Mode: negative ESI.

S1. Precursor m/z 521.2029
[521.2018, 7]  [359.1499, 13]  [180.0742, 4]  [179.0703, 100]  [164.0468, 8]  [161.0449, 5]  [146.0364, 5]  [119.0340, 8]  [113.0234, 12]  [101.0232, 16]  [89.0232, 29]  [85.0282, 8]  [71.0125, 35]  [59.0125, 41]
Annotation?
C26H33O11-; most likely C26H34O11 as [M-H]-. No structure assigned. Collision energy 27.5.

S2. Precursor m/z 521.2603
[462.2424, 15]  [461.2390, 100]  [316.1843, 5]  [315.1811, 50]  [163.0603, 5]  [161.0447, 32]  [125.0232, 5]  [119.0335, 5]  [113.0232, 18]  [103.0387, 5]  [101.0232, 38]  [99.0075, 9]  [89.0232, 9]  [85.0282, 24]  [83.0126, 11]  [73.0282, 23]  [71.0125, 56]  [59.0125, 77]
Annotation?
Tentative composition C24H41O12-. The call may need more than this one scan. Collision energy 27.5.

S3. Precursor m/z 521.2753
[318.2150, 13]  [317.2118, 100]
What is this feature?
C28H41O9-; most likely C28H42O9 as [M-H]-. No structure assigned. Collision energy 27.5.

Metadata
Organism listed for the study: Passiflora edulis
Acquired on: Q Exactive
Dataset: Reference metabolome of Passiflora edulis, several tissues, redundant spectra removed
